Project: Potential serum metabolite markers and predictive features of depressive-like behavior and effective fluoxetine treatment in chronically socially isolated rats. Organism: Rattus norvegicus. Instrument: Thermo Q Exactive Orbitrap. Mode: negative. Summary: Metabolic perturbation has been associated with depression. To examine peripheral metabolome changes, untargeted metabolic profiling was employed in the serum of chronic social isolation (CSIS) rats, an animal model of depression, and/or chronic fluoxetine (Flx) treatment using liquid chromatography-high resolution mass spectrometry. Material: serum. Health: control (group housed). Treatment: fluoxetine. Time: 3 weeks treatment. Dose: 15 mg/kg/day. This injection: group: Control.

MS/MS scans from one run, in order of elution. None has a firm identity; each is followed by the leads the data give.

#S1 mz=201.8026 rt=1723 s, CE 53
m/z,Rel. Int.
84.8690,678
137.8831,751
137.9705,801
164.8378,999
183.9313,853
Likely inorganic or metal-containing ion. (p = 0.65)

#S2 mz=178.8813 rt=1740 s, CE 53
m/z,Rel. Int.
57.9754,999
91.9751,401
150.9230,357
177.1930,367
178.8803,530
Likely inorganic or metal-containing ion. (p = 0.65) The spectrum may be mixed.

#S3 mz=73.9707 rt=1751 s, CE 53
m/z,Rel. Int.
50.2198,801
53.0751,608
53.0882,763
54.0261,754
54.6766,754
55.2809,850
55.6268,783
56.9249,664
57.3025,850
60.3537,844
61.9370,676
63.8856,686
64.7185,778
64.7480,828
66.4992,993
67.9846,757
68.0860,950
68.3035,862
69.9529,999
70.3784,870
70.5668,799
Likely inorganic or metal-containing ion. (p = 0.65)

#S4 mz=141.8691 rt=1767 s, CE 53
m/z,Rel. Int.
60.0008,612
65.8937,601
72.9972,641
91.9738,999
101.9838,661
Likely inorganic or metal-containing ion. (p = 0.65)

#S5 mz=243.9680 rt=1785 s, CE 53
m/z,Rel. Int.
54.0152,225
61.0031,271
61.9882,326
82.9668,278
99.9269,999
Likely inorganic or metal-containing ion. (p = 0.65)

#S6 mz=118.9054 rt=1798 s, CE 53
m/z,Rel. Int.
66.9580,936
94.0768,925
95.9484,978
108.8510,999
Likely inorganic or metal-containing ion. (p = 0.65)

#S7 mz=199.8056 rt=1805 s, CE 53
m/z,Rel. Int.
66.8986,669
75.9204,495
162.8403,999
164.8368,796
Likely inorganic or metal-containing ion. (p = 0.65)

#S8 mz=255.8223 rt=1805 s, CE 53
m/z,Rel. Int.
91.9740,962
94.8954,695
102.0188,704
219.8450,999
Likely inorganic or metal-containing ion. (p = 0.65)

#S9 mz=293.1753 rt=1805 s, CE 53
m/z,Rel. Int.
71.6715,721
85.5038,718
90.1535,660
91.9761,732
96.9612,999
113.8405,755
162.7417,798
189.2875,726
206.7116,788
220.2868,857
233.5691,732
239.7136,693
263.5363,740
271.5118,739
Best ion formula, uncertain: C17H25O4-. Some main peaks are unassigned, so the spectrum may be mixed.

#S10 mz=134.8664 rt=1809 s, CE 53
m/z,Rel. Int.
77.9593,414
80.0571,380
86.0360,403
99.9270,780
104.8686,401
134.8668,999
Likely inorganic or metal-containing ion. (p = 0.65) The spectrum may be mixed.

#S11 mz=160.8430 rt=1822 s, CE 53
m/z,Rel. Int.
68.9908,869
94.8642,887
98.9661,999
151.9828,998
Likely inorganic or metal-containing ion. (p = 0.65)

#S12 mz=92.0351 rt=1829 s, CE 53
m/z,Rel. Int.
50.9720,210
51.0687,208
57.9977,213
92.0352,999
Best ion formula, uncertain: C2H6NO3-.

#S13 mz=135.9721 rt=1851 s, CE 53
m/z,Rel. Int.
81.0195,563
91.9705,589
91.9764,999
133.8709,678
Likely inorganic or metal-containing ion. (p = 0.65)

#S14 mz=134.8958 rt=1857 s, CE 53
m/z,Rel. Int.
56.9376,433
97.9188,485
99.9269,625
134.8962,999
Likely inorganic or metal-containing ion. This scan alone may not settle the call. (p = 0.78)

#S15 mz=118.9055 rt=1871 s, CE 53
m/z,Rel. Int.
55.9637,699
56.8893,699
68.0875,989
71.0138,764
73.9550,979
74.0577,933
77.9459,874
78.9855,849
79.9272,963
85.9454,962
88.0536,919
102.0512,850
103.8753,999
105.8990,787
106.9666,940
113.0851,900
Likely inorganic or metal-containing ion. (p = 0.65)

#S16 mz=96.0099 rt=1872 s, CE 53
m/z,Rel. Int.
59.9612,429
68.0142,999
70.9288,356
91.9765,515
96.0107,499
Likely inorganic or metal-containing ion. (p = 0.65)

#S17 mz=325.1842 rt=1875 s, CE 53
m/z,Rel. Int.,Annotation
54.0217,357,
183.0129,999,C8H7O3S- (loss of C10H22)
193.1666,375,
325.1850,780,C18H29O3S- (precursor)
Likely formula C18H30O3S ([M-H]-, ion C18H29O3S-). Class: Benzene and substituted derivatives. This scan alone may not settle the call. (p = 0.92).
Candidates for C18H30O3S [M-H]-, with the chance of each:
- 4-dodecan-3-ylbenzenesulfonic acid, CCCCCCCCCC(CC)c1ccc(S(=O)(=O)O)cc1 12%
- 2-dodecan-3-ylbenzenesulfonic acid, CCCCCCCCCC(CC)c1ccccc1S(=O)(=O)O 5%
- 4-dodecan-2-ylbenzenesulfonic acid, CCCCCCCCCCC(C)c1ccc(S(=O)(=O)O)cc1 4%
- other 79%

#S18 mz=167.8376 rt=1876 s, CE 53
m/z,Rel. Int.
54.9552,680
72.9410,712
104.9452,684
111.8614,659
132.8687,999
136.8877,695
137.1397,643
Likely inorganic or metal-containing ion. (p = 0.65)

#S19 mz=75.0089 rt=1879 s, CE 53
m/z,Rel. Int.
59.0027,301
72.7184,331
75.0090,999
Best ion formula, uncertain: C2H3O3-. Possibly formed in the source.

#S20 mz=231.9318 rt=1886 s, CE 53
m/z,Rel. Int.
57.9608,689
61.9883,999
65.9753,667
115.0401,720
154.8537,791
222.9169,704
Likely inorganic or metal-containing ion. (p = 0.65)

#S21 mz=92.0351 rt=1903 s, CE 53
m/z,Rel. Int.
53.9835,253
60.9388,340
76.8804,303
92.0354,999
Best ion formula, uncertain: C2H6NO3-.

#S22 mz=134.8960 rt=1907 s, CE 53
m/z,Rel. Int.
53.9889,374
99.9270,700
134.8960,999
Likely inorganic or metal-containing ion. This scan alone may not settle the call. (p = 0.78) The spectrum may be mixed.
